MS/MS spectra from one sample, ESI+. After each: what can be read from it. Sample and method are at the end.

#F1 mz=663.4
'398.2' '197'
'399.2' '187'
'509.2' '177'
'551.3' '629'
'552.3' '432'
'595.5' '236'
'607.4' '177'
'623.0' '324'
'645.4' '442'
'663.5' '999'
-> Tentative composition C42H64O4P+. tR 14.6 min.

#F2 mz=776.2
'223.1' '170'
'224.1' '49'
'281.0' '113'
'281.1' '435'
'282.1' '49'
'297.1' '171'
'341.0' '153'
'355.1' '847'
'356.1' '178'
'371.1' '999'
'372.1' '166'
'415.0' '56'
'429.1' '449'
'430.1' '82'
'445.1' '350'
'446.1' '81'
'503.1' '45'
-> Reads as siloxane background ion. This scan alone may not settle the call. Estimated probability 0.93. tR 13.7 min.

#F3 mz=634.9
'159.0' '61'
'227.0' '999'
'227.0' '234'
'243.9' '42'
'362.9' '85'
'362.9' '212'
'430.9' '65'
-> Reads as inorganic or metal-containing ion. Estimated probability 0.80. tR 16.5 min.

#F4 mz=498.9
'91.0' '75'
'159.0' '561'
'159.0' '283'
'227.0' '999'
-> Reads as inorganic or metal-containing ion. Estimated probability 0.80. tR 16.5 min.

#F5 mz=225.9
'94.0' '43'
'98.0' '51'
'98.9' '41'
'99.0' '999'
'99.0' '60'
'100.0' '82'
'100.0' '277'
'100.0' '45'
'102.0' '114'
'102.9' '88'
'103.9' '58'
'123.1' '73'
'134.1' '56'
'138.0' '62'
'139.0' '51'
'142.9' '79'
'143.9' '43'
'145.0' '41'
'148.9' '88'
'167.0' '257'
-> Reads as inorganic or metal-containing ion. Estimated probability 0.65. tR 16.7 min.

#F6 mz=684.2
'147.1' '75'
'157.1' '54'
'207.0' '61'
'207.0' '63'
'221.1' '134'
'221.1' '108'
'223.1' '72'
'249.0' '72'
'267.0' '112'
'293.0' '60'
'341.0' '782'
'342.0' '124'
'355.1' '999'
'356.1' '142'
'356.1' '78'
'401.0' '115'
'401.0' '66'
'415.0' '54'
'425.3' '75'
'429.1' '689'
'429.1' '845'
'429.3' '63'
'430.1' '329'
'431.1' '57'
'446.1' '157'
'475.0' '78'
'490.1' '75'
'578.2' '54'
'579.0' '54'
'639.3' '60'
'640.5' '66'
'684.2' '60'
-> Reads as siloxane background ion. This scan alone may not settle the call. Estimated probability 0.93. tR 14.1 min.

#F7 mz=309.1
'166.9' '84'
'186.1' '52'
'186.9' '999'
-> Reads as inorganic or metal-containing ion. Estimated probability 0.80. tR 16.6 min.

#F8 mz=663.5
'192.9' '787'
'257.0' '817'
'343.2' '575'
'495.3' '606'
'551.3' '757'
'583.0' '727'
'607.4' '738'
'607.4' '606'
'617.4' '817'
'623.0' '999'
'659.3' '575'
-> Tentative composition C42H64O4P+. This scan alone may not settle the call. tR 16.0 min.

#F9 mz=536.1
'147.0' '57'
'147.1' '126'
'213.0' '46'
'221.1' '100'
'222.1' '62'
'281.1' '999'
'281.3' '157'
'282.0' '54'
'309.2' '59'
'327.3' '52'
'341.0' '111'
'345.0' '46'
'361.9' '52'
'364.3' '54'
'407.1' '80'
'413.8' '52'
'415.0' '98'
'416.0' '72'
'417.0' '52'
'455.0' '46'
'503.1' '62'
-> Reads as siloxane background ion. This scan alone may not settle the call. Estimated probability 0.93. tR 14.7 min.

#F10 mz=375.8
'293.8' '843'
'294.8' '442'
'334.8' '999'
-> Reads as inorganic or metal-containing ion. Estimated probability 0.80. tR 16.6 min.

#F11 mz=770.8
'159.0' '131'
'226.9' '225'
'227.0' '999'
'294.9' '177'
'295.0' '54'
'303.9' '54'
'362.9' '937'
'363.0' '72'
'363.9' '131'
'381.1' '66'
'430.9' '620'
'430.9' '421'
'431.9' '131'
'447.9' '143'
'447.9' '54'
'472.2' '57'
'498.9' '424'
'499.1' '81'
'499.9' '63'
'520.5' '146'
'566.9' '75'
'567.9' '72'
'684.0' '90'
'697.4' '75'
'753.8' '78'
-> Probably not a sample metabolite as such: salt cluster ion, C11H7O18F6Na10+. Estimated probability 0.90. tR 16.5 min.

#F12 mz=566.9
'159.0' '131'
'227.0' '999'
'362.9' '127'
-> Reads as inorganic or metal-containing ion. Estimated probability 0.80. tR 16.5 min.

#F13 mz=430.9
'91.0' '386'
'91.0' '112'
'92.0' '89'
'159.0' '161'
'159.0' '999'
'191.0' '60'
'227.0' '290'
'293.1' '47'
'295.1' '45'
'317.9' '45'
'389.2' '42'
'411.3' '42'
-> Probably not a sample metabolite as such: salt cluster ion, C3H6O11S2F3Na4+. Estimated probability 0.92. tR 16.5 min.

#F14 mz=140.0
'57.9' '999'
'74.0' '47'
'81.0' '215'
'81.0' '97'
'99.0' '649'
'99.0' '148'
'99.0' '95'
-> Reads as inorganic or metal-containing ion. Estimated probability 0.80. tR 16.6 min.

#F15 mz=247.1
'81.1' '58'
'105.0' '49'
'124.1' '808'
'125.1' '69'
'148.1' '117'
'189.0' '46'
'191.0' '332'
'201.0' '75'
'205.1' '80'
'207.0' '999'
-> Reads as siloxane background ion. Estimated probability 0.95. tR 13.2 min.

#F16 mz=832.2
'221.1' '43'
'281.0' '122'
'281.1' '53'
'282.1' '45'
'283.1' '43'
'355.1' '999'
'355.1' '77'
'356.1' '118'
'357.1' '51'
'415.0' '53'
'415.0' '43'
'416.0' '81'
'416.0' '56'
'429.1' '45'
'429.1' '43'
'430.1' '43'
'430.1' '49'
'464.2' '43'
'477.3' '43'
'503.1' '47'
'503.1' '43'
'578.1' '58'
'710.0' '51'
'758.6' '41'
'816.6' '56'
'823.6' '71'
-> Reads as siloxane background ion. This scan alone may not settle the call. Estimated probability 0.93. tR 13.4 min.

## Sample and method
Source given for the study: cover crops
Preparation in this study: Root exudates analyzed by UPLC coupled to Xevo G2-XS Q-TOF mass spectrometer in fast DDA mode.
Material: root exudate
Project: CoverCrop RootExudates LCMS/MS DDA
Keywords: cover crops
